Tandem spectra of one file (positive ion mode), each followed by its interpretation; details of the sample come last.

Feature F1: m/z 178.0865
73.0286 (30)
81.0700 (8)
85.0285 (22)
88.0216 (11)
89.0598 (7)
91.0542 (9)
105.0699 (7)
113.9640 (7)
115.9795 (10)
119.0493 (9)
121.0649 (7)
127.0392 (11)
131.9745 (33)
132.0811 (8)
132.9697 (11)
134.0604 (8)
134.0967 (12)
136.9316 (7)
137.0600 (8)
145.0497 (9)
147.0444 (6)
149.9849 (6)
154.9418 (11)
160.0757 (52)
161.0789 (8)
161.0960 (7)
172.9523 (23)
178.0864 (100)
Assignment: Losses from the precursor: H2O to 160.0757, CH5N to 147.0444, CO2 to 134.0967, CH2O2 to 132.0811. Small ions: 137.0600 C8H9O2+, 134.0967 C9H12N+, 132.0811 C9H10N+, 121.0649 C8H9O+, 105.0699 C8H9+, 91.0542 C7H7+, 85.0285 C4H5O2+, 81.0700 C6H9+, 73.0286 C3H5O2+. Commonly read as 91.0542 (benzyl or tropylium), though other structures fit. Eluted at 1.9 min.

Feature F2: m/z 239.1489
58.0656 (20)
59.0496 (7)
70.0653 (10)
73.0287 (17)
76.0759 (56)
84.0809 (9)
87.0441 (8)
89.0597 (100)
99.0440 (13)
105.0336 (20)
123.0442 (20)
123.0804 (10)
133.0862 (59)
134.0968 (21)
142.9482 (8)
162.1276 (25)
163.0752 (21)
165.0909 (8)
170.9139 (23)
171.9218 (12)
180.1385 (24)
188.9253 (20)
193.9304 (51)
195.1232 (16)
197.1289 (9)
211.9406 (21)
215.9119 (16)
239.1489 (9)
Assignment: Small ions: 134.0968 C9H12N+, 133.0862 C6H13O3+, 89.0597 C4H9O2+, 84.0809 C5H10N+, 76.0759 C3H10NO+, 70.0653 C4H8N+, 59.0496 C3H7O+, 58.0656 C3H8N+. Commonly read as 133.0862 (polyethylene glycol unit), 89.0597 (polyethylene glycol unit), though other structures fit. Eluted at 1.8 min.

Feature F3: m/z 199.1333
71.0494 (10) "C4H7O+"
81.0700 (9) "C6H9+"
88.9686 (4)
93.0699 (11) "C7H9+"
95.0492 (9) "C6H7O+"
95.0856 (13) "C7H11+"
97.0648 (5) "C6H9O+"
99.0441 (100) "C5H7O2+"
109.0648 (5) "C7H9O+"
109.1013 (6) "C8H13+"
111.0806 (4)
119.0857 (10) "C9H11+"
123.0806 (18) "C8H11O+"
125.0600 (16) "C7H9O2+"
127.0756 (25) "C7H11O2+"
128.9510 (19)
131.9745 (12)
135.9456 (7)
137.0965 (27) "C9H13O+"
141.0913 (16) "C8H13O2+"
146.9614 (4)
147.0805 (6) "C10H11O+"
155.1068 (35) "C9H15O2+"
158.9613 (7)
159.9693 (5)
165.0911 (37) "C10H13O2+"
181.0861 (4)
183.1019 (68) "C10H15O3+"
Assignment: C11H19O3+; most likely C11H18O3 as [M+H]+. No structure assigned. Eluted at 1.7 min.

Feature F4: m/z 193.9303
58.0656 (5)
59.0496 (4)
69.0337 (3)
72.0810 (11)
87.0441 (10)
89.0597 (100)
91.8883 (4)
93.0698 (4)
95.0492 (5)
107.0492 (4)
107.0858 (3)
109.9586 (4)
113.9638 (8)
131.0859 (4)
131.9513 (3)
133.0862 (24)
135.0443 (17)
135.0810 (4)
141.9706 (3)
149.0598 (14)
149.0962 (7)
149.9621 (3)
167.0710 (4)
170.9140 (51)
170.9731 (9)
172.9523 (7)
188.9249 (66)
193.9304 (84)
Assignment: Not annotated. Eluted at 1.9 min.

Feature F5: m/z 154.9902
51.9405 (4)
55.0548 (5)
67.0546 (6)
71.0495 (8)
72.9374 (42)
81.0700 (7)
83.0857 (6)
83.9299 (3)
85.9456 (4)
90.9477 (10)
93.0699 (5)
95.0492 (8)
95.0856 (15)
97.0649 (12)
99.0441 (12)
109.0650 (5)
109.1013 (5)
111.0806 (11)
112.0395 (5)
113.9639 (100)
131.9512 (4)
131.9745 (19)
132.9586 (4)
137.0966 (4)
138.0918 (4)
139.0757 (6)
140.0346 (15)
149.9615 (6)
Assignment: Reads as iron adduct ion (FeC4H7N2O+). Eluted at 1.8 min.

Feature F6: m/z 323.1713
65.0147 (4)
71.0494 (4)
72.0810 (4) "C4H10N+"
98.0366 (4)
199.9765 (5)
223.1324 (5) "C13H19O3+"
260.1030 (65) "C13H14N3O3+"
261.1066 (12)
278.1136 (100) "C13H16N3O4+"
279.1167 (22)
303.9427 (5)
Assignment: C15H23N4O4+; most likely C15H22N4O4 as [M+H]+. No structure assigned. A better scan would help confirm this. Eluted at 1.8 min.

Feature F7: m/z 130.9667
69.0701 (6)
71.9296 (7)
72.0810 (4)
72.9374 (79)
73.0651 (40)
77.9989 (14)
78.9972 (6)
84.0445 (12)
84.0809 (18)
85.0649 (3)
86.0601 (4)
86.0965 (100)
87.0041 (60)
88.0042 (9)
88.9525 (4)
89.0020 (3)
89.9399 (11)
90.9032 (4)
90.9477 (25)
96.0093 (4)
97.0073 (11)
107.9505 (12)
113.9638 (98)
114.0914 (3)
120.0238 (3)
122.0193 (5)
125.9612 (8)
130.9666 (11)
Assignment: Reads as iron adduct ion (FeC2H5NO2+). A better scan would help confirm this. Eluted at 1.7 min.

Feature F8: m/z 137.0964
55.0183 (13) "C3H3O+"
55.9349 (36)
67.0546 (32) "C5H7+"
72.9374 (14)
79.0544 (26) "C6H7+"
81.0700 (86) "C6H9+"
82.0653 (15)
91.0541 (44) "C7H7+"
93.0699 (63) "C7H9+"
95.0493 (32) "C6H7O+"
95.0856 (41) "C7H11+"
97.0649 (25) "C6H9O+"
109.0649 (60) "C7H9O+"
109.1015 (20) "C8H13+"
110.0603 (38)
110.0683 (14)
111.0441 (11)
111.0555 (11)
111.0807 (26) "C7H11O+"
113.9638 (60)
114.9712 (23)
115.9702 (15)
116.9721 (14)
120.0447 (20)
121.0288 (13)
121.0652 (14) "C8H9O+"
128.9509 (99)
137.0965 (100) "precursor"
Assignment: Ion formula C9H13O+; adduct and structure open. Eluted at 1.7 min.

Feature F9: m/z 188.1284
55.0547 (8) "C4H7+"
69.0702 (3)
71.0858 (23) "C5H11+ (piece *CCCCC)"
74.0239 (100) "C2H4NO2+"
75.0272 (3)
79.0544 (2)
81.0700 (4)
95.0855 (6) "C7H11+"
97.1012 (20) "C7H13+"
99.0805 (28) "C6H11O+ (piece *C(=O)CCCCC)"
105.0700 (2)
115.1119 (45) "C7H15O+ (piece *CC(=O)CCCCC)"
116.1152 (4)
123.0806 (14) "C8H11O+"
124.0840 (6)
125.0964 (3)
142.1229 (36) "C8H16NO+"
143.1260 (3)
151.0755 (5)
162.0549 (7)
169.0859 (3)
188.1283 (5) "precursor"
Assignment: [M+H]+ of C9H17NO3, probably 2-amino-4-oxononanoic acid, CCCCCC(=O)CC(N)C(=O)O. Eluted at 1.8 min.
Chance of each structure for C9H17NO3 [M+H]+: 0.70 2-amino-4-oxononanoic acid, CCCCCC(=O)CC(N)C(=O)O | 0.30 not listed

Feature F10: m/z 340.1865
51.9153 (2)
61.9061 (2)
70.0654 (7) "C4H8N+"
71.0859 (3) "C5H11+"
87.0442 (5) "C4H7O2+"
91.8888 (3)
92.9075 (2)
109.0761 (7) "C6H9N2+"
123.0920 (3) "C7H11N2+"
125.0581 (2) "C5H7N3O+•"
126.1027 (8) "C6H12N3+"
129.9412 (2)
152.8552 (2)
160.9676 (2)
166.1100 (5) "C9H14N2O+•"
167.0815 (7) "C8H11N2O2+"
193.8940 (2)
223.1075 (10) "C11H15N2O3+"
248.0951 (2)
266.1617 (4)
268.1857 (2)
278.1871 (3) "C15H24N3O2+"
279.1707 (5) "C15H23N2O3+"
288.8494 (5)
295.1656 (5) "C15H23N2O4+"
296.1969 (14) "C15H26N3O3+"
323.1595 (3) "C16H23N2O5+"
340.1867 (100) "precursor"
Assignment: Tentative composition C16H26N3O5+. Eluted at 1.9 min.

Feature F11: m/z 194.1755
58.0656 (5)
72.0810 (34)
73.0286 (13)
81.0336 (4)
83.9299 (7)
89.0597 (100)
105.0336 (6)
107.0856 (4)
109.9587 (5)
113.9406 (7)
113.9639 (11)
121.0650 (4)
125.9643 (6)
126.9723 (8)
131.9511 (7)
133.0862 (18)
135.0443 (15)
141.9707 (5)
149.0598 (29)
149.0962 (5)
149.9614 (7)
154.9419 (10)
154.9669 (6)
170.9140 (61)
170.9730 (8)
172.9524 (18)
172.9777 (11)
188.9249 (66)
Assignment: No confident match or formula. Eluted at 1.8 min.

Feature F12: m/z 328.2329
70.0655 (6)
72.0811 (2)
73.0287 (3)
73.0651 (2)
86.0966 (4)
89.0597 (100) "C4H9O2+"
90.0633 (4)
98.9844 (2)
99.0444 (3)
116.0710 (6)
130.0869 (3)
133.0862 (61) "C6H13O3+"
134.0898 (6)
167.0701 (2)
177.1124 (20) "C8H17O4+"
187.1446 (5)
192.0413 (2)
195.1233 (4) "C8H19O5+"
208.8834 (5)
212.9274 (2)
220.7988 (2)
236.8786 (3)
239.1489 (3)
264.8732 (12)
282.8835 (4)
283.1750 (93) "C12H27O7+"
284.1782 (12)
328.2333 (4) "precursor"
Assignment: [M+NH4]+ of C14H30O7; best candidate, uncertain: CCOCCOCCOCCOCCOCCOCCO. Eluted at 1.8 min.
Chance of each structure for C14H30O7 [M+NH4]+: 0.60 CCOCCOCCOCCOCCOCCOCCO | 0.40 not listed

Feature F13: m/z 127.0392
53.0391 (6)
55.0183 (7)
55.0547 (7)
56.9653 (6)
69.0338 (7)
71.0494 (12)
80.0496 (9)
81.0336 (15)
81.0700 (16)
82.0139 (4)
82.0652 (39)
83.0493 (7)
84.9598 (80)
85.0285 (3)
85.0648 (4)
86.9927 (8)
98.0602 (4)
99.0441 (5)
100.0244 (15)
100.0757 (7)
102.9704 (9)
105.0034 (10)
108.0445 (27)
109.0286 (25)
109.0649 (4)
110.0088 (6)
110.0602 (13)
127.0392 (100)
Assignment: Tentative composition C6H7O3+. A better scan would help confirm this. Some main peaks are unassigned, so the spectrum may be mixed. Eluted at 1.9 min.

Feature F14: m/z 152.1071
70.9421 (4)
79.0544 (6) "C6H7+"
89.0597 (9)
93.0699 (11) "C7H9+"
95.0491 (15) "C6H7O+"
100.0244 (4)
101.0251 (4)
102.0219 (6)
107.0492 (4) "C7H7O+"
107.0856 (10) "C8H11+"
109.0523 (6)
109.0649 (3) "C7H9O+"
110.0087 (4)
110.0602 (64) "C6H8NO+"
111.0441 (7)
111.0635 (6)
111.0804 (7) "C7H11O+"
111.9684 (8)
112.0395 (9)
123.0806 (12) "C8H11O+"
124.0760 (4) "C7H10NO+"
125.0599 (3)
128.0196 (8)
129.0200 (8)
130.0171 (14)
135.0806 (7) "C9H11O+"
140.0345 (34)
152.1071 (100) "precursor"
Assignment: C9H14NO+; most likely C9H13NO as [M+H]+. No structure assigned. Eluted at 1.7 min.

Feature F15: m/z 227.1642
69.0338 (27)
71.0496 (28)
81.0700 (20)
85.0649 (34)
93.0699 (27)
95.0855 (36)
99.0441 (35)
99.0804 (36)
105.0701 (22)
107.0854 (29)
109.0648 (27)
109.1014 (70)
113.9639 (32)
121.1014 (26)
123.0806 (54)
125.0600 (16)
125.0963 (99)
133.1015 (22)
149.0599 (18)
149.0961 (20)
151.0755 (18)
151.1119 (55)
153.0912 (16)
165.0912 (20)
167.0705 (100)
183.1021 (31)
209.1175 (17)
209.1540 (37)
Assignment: Losses from the precursor: H2O to 209.1540. Small ions: 151.1119 C10H15O+, 125.0963 C8H13O+, 125.0600 C7H9O2+, 123.0806 C8H11O+, 121.1014 C9H13+, 109.1014 C8H13+, 109.0648 C7H9O+, 107.0854 C8H11+, 99.0804 C6H11O+, 99.0441 C5H7O2+, 95.0855 C7H11+, 93.0699 C7H9+, 85.0649 C5H9O+, 81.0700 C6H9+, 71.0496 C4H7O+, 69.0338 C4H5O+. Eluted at 1.8 min.

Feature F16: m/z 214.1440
70.0655 (17)
72.0810 (12)
86.0601 (13)
88.0758 (26)
93.0699 (16) "C7H9+"
95.0492 (52) "C6H7O+"
95.0853 (13) "C7H11+"
97.0648 (13) "C6H9O+"
99.0441 (35) "C5H7O2+"
101.0598 (11) "C5H9O2+"
107.0856 (13) "C8H11+"
109.0650 (13) "C7H9O+"
123.0807 (12) "C8H11O+"
137.0965 (13) "C9H13O+"
140.1072 (33)
141.0551 (100) "C7H9O3+"
151.0757 (15) "C9H11O2+"
153.0911 (22) "C9H13O2+"
158.1177 (61) "C8H16NO2+"
164.0705 (16)
168.1022 (11) "C9H14NO2+"
179.1070 (25) "C11H15O2+"
181.0861 (26)
182.0814 (18)
196.0970 (13)
197.1180 (12) "C11H17O3+"
199.0970 (12)
214.1441 (13) "precursor"
Assignment: Tentative composition C11H20NO3+. Eluted at 1.8 min.

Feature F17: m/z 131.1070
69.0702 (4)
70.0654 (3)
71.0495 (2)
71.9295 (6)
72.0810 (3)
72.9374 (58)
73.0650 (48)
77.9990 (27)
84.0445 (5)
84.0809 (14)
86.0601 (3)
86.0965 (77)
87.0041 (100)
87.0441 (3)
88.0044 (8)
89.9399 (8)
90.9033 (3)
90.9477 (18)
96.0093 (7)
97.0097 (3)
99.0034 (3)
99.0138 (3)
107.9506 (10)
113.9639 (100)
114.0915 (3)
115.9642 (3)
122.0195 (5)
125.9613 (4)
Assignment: Small ions: 86.0965 C5H12N+, 84.0809 C5H10N+, 73.0650 C4H9O+. Commonly read as 86.0965 (leucine or isoleucine immonium), though other structures fit. Eluted at 1.7 min.

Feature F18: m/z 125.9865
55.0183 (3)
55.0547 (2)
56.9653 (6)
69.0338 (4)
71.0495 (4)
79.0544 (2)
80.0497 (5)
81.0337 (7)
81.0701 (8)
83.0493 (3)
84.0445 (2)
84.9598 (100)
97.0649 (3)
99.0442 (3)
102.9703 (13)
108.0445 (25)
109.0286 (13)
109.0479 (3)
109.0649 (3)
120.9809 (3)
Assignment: Reads as calcium adduct ion (CaC3H4NO2+). Eluted at 1.8 min.

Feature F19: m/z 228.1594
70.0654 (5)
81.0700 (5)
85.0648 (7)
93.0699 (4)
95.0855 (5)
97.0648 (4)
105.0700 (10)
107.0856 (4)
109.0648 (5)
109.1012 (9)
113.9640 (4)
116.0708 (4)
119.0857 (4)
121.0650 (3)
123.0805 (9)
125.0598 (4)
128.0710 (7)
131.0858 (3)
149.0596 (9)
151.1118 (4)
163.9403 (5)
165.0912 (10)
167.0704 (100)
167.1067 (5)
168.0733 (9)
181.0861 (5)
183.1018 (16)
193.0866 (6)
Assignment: C12H22NO3+; most likely C12H18O3 as [M+NH4]+. No structure assigned. Some main peaks are unassigned, so the spectrum may be mixed. Eluted at 1.8 min.

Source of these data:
Species: Homo sapiens
Instrument: Q Exactive
Study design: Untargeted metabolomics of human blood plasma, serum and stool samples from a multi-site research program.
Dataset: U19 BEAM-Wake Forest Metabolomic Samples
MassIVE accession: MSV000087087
